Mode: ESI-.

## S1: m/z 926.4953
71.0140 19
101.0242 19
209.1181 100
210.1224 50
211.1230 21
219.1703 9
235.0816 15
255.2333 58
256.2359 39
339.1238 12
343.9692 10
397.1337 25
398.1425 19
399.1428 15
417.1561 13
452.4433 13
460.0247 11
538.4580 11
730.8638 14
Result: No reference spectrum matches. Formula: undetermined. Fragments with one fitting formula: 101.0242 C4H5O3-, 71.0140 C3H3O2-. Collision energy 27.5.

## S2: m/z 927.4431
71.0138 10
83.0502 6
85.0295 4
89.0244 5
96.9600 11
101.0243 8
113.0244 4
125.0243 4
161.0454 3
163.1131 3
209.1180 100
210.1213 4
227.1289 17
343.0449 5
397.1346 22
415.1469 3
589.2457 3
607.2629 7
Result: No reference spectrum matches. Formula: undetermined. Fragments with one fitting formula: 101.0243 C4H5O3-, 83.0502 C5H7O-, 71.0138 C3H3O2-. Collision energy 27.5.

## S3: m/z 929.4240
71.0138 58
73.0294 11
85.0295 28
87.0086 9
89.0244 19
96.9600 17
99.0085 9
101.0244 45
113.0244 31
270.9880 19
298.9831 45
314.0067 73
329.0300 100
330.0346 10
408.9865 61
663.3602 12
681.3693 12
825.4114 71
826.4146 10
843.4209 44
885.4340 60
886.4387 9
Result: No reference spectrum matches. Formula: undetermined. Precursor loses CO2 to 885.4340. Fragments with one fitting formula: 113.0244 C5H5O3-, 101.0244 C4H5O3-, 99.0085 C4H3O3-, 89.0244 C3H5O3-, 87.0086 C3H3O3-, 85.0295 C4H5O2-, 73.0294 C3H5O2-, 71.0138 C3H3O2-. Collision energy 27.5.

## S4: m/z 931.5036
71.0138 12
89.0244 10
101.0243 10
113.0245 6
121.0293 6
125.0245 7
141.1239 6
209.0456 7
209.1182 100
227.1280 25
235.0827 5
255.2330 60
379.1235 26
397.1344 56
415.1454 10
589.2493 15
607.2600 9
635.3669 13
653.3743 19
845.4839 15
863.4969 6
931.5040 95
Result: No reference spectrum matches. Formula: undetermined. Fragments with one fitting formula: 125.0245 C6H5O3-, 113.0245 C5H5O3-, 101.0243 C4H5O3-, 89.0244 C3H5O3-, 71.0138 C3H3O2-. Collision energy 27.5.

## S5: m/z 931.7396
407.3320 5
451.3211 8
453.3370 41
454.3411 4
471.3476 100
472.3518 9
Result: Ion formula probably C60H99O7-. Collision energy 27.5.

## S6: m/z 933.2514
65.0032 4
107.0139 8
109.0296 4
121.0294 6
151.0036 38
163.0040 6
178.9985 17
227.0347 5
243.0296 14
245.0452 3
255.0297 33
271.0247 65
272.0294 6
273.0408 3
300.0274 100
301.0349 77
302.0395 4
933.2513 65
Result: [M-H]- of C39H50O26; a weak lead is CC1OC(OCC2OC(OC3C(OC4C(Oc5c(-c6ccc(O)c(O)c6)oc6cc(O)cc(O)c6c5=O)OC(CO)C(O)C4O)OC(CO)C(O)C3O)C(O)C(O)C2O)C(O)C(O)C1O or something close to it. Class: Flavonoids. Collision energy 27.5.
Chance of each structure for C39H50O26 [M-H]-: CC1OC(OCC2OC(OC3C(OC4C(Oc5c(-c6ccc(O)c(O)c6)oc6cc(O)cc(O)c6c5=O)OC(CO)C(O)C4O)OC(CO)C(O)C3O)C(O)C(O)C2O)C(O)C(O)C1O 0.06 | CC1OC(OC2C(O)C(CO)OC(OCC3OC(Oc4c(-c5ccc(O)c(O)c5)oc5cc(O)cc(O)c5c4=O)C(O)C(O)C3O)C2O)C(O)C(OC2OC(CO)C(O)C(O)C2O)C1O 0.05 | CC1OC(OCC2OC(Oc3c(-c4ccc(O)c(O)c4)oc4cc(O)cc(O)c4c3=O)C(O)C(O)C2OC2OC(CO)C(OC3OC(CO)C(O)C(O)C3O)C(O)C2O)C(O)C(O)C1O 0.05 | something else 0.84

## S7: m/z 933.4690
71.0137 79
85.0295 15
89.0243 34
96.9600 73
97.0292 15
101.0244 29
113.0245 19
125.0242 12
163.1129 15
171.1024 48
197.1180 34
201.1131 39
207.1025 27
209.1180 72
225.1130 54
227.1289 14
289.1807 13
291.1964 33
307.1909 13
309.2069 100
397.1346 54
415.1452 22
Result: Ion formula probably C45H73O20-. Collision energy 27.5.

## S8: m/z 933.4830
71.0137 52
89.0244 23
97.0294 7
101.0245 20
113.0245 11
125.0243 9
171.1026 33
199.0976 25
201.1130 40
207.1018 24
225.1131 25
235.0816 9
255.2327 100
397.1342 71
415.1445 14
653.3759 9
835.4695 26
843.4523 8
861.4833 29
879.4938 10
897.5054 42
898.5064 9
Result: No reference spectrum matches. Formula: undetermined. Precursor loses HCl to 897.5054. Fragments with one fitting formula: 113.0245 C5H5O3-, 101.0245 C4H5O3-, 97.0294 C5H5O2-, 89.0244 C3H5O3-, 71.0137 C3H3O2-. Collision energy 27.5.

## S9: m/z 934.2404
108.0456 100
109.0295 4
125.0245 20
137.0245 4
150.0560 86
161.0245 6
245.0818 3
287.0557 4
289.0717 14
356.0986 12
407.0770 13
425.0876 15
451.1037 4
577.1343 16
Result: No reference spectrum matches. Formula: undetermined. Fragments with one fitting formula: 125.0245 C6H5O3-, 108.0456 C6H6NO-. Collision energy 27.5.

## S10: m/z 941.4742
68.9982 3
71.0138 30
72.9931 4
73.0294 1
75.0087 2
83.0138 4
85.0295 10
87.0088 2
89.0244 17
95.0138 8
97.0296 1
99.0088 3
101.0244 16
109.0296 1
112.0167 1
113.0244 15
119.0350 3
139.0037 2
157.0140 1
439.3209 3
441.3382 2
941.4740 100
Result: [M-H]- of C47H74O19; a weak lead is CC1OC(OC2C(OC3C(OC4CCC5(C)C(CCC6(C)C5CC=C5C7CC(C)(C(=O)O)CC(O)C7(C)CCC56C)C4(C)CO)OC(C(=O)O)C(O)C3O)OCC(O)C2O)C(O)C(O)C1O or something close to it. Collision energy 27.5.
Chance of each structure for C47H74O19 [M-H]-: CC1OC(OC2C(OC3C(OC4CCC5(C)C(CCC6(C)C5CC=C5C7CC(C)(C(=O)O)CC(O)C7(C)CCC56C)C4(C)CO)OC(C(=O)O)C(O)C3O)OCC(O)C2O)C(O)C(O)C1O 0.20 | something else 0.80

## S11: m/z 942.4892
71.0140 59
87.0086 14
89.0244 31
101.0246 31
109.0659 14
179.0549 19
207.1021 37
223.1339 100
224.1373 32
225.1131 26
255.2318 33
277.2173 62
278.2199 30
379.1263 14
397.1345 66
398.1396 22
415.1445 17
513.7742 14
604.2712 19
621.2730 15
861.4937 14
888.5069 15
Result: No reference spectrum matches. Formula: undetermined. Fragments with one fitting formula: 109.0659 C7H9O-, 101.0246 C4H5O3-, 89.0244 C3H5O3-, 87.0086 C3H3O3-, 71.0140 C3H3O2-. Collision energy 27.5.

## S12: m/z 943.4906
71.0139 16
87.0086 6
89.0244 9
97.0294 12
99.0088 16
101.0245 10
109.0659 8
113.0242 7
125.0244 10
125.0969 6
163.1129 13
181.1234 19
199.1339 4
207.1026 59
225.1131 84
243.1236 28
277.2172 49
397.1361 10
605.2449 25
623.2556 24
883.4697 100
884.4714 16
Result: Ion formula probably C47H75O19-. Collision energy 27.5.

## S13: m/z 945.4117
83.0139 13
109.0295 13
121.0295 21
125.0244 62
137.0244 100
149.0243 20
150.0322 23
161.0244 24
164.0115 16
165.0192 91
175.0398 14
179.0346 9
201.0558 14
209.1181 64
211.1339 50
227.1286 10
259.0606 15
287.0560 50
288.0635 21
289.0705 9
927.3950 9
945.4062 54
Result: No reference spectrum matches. Formula: undetermined. Fragments with one fitting formula: 125.0244 C6H5O3-, 109.0295 C6H5O2-, 83.0139 C4H3O2-. Collision energy 27.5.

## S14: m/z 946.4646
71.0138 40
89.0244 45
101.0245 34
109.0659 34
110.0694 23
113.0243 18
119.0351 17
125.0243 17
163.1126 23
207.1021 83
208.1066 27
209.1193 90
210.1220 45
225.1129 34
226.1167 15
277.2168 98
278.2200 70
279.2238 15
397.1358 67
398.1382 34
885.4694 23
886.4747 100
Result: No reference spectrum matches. Formula: undetermined. Fragments with one fitting formula: 125.0243 C6H5O3-, 113.0243 C5H5O3-, 109.0659 C7H9O-, 101.0245 C4H5O3-, 89.0244 C3H5O3-, 71.0138 C3H3O2-. Collision energy 27.5.

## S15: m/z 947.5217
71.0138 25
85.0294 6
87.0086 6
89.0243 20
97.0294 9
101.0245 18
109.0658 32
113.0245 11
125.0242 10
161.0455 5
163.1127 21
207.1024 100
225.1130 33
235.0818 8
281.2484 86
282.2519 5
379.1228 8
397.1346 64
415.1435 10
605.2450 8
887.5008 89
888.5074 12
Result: Ion formula probably C47H79O19-. Collision energy 27.5.

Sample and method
Organism listed for the study: Camellia sinensis
Acquired on: Q Exactive
Data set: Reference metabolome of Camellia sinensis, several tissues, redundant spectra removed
